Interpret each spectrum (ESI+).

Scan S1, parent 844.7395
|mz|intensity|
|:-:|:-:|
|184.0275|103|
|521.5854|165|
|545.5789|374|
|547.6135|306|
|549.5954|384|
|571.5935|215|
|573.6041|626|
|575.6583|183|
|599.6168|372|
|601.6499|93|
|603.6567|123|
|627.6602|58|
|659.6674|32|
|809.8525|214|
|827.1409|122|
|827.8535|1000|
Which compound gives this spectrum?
Ion formula probably C53H98NO6+. This scan alone may not settle the call. RT 69.2 min.

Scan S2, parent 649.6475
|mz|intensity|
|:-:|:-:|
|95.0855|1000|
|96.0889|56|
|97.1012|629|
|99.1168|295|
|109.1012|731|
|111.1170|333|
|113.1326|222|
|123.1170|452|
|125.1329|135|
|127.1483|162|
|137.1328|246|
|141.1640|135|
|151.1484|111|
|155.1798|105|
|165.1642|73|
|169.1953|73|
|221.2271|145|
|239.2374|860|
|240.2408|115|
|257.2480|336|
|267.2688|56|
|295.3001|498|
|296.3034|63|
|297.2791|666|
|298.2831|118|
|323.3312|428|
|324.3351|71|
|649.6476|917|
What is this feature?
Ion formula probably C43H85O3+. Another ion of the same compound would help confirm this. Confidence 0.54. RT 69.3 min.
Assigned peaks: 95.0855: C7H11+; 97.1012: C7H13+; 99.1168: C7H15+; 109.1012: C8H13+; 111.1170: C8H15+; 113.1326: C8H17+; 123.1170: C9H15+; 125.1329: C9H17+; 127.1483: C9H19+; 137.1328: C10H17+; 141.1640: C10H21+; 151.1484: C11H19+; 155.1798: C11H23+; 165.1642: C12H21+; 169.1953: C12H25+; 221.2271: C16H29+; 239.2374: C16H31O+; 257.2480: C16H33O2+; 267.2688: C18H35O+; 295.3001: C20H39O+; 297.2791: C19H37O2+; 323.3312: C22H43O+; 649.6476: C43H85O3+ (precursor)

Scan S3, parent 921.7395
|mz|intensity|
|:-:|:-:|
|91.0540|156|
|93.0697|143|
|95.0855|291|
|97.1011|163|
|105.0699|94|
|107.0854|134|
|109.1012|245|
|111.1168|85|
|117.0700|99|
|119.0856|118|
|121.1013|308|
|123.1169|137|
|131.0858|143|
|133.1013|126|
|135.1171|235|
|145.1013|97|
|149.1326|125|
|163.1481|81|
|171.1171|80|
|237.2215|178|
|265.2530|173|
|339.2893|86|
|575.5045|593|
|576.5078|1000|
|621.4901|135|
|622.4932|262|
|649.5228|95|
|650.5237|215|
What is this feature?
Fragments with one fitting formula: 171.1171 C13H15+, 163.1481 C12H19+, 149.1326 C11H17+, 145.1013 C11H13+, 135.1171 C10H15+, 133.1013 C10H13+, 131.0858 C10H11+, 123.1169 C9H15+, 121.1013 C9H13+, 119.0856 C9H11+, 117.0700 C9H9+, 111.1168 C8H15+, 109.1012 C8H13+, 107.0854 C8H11+, 105.0699 C8H9+, 97.1011 C7H13+, 95.0855 C7H11+, 93.0697 C7H9+, 91.0540 C7H7+. Commonly read as 91.0540 (benzyl or tropylium), though other structures fit. No confident formula. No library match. RT 69.3 min.

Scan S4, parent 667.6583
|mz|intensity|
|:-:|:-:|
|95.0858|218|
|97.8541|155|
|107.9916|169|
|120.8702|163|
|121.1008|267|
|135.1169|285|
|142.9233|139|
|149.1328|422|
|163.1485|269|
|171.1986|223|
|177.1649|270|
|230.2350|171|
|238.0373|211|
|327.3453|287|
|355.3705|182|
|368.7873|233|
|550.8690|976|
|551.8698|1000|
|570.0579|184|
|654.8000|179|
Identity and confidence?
Ion formula probably C43H87O4+. This scan alone may not settle the call. RT 69.4 min.

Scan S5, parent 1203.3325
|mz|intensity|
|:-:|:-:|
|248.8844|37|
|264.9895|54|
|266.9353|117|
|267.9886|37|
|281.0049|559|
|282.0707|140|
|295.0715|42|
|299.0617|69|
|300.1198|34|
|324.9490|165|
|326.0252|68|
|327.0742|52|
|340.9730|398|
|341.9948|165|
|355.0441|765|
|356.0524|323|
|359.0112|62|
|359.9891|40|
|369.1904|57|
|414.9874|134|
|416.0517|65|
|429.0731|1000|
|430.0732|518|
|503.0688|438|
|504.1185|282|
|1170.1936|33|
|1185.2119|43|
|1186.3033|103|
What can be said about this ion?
Likely siloxane background ion. This scan alone may not settle the call. Confidence 0.93. RT 69.5 min.

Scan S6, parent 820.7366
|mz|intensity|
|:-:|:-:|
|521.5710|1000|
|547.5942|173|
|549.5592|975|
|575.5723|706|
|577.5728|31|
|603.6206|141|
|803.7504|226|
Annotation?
Ion formula C51H98NO6+; adduct and structure open. This scan alone may not settle the call. RT 69.5 min.

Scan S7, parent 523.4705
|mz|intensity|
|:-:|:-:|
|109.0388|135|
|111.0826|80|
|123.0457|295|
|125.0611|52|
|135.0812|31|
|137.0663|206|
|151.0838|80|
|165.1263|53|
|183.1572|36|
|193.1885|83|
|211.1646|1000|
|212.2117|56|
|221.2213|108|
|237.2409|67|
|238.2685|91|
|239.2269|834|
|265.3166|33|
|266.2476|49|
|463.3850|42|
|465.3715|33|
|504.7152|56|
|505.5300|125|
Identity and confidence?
Ion formula C33H63O4+; adduct and structure open. This scan alone may not settle the call. RT 69.6 min.

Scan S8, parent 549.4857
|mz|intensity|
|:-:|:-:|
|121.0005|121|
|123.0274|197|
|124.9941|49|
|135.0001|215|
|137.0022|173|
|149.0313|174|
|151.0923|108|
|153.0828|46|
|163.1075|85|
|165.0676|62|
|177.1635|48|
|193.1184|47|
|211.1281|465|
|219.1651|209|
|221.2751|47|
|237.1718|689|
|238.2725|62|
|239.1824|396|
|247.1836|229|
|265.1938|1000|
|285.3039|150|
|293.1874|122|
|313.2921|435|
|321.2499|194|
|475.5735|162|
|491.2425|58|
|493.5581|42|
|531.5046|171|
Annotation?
Ion formula C35H65O4+; adduct and structure open. This scan alone may not settle the call. Some main peaks are unassigned, so the spectrum may be mixed. RT 69.6 min.

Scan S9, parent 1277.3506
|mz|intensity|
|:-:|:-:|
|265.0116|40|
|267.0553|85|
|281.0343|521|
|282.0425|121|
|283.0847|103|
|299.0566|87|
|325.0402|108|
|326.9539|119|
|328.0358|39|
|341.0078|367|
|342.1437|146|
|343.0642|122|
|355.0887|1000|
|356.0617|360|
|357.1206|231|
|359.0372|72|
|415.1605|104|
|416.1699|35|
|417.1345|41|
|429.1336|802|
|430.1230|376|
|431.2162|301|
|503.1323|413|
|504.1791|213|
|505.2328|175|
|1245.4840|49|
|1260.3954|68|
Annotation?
Likely siloxane background ion. This scan alone may not settle the call. Confidence 0.93. RT 70.0 min.

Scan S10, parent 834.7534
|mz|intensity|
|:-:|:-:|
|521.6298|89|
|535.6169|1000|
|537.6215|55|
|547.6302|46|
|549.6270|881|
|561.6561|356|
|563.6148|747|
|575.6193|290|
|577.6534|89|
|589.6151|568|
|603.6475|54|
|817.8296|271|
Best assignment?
Ion formula C52H100NO6+; adduct and structure open. Likely class: Glycerolipids. This scan alone may not settle the call. Confidence 0.97. RT 70.0 min.
Assigned peaks: 535.6169: C38H79+; 563.6148: C39H79O+; 603.6475: C42H83O+

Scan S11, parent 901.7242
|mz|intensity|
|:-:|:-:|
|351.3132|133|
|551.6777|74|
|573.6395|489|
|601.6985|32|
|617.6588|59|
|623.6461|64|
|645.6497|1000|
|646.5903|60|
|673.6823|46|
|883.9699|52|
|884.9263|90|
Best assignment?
Ion formula probably C57H98NaO6+. RT 70.1 min.
Assigned peaks: 617.6588: C43H85O+; 645.6497: C42H86NaO2+; 673.6823: C44H90NaO2+

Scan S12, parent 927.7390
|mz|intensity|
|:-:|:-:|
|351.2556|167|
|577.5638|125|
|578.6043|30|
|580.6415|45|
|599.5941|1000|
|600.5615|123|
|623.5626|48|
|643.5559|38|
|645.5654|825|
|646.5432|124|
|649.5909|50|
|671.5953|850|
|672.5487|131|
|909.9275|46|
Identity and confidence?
Ion formula C59H100NaO6+; adduct and structure open. This scan alone may not settle the call. RT 70.2 min.

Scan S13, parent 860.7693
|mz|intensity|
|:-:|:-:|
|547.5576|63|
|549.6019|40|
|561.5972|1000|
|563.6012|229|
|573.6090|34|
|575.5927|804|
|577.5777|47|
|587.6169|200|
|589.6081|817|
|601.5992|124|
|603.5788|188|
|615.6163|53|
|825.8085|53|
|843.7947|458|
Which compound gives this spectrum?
Ion formula probably C54H102NO6+. This scan alone may not settle the call. RT 70.2 min.

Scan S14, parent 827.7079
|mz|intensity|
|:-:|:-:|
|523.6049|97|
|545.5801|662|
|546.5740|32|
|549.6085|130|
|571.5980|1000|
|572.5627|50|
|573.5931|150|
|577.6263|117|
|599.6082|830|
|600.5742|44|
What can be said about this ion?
Ion formula C51H96NaO6+; adduct and structure open. This scan alone may not settle the call. RT 70.4 min.

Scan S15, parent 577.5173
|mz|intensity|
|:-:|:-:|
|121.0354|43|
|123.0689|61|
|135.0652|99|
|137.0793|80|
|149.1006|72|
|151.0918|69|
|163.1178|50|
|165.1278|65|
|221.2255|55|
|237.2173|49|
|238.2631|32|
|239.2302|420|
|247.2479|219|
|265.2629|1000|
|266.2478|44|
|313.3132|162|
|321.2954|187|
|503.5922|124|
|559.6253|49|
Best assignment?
Ion formula C37H69O4+; adduct and structure open. This scan alone may not settle the call. Some main peaks are unassigned, so the spectrum may be mixed. RT 70.4 min.

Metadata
Sample origin: Homo sapiens
Acquired on: LTQ Orbitrap Velos
This injection: method: lipidomics, positive mode; time: 0 hours; material: Calu-3 2B4 cells; treatment: mock infection
Data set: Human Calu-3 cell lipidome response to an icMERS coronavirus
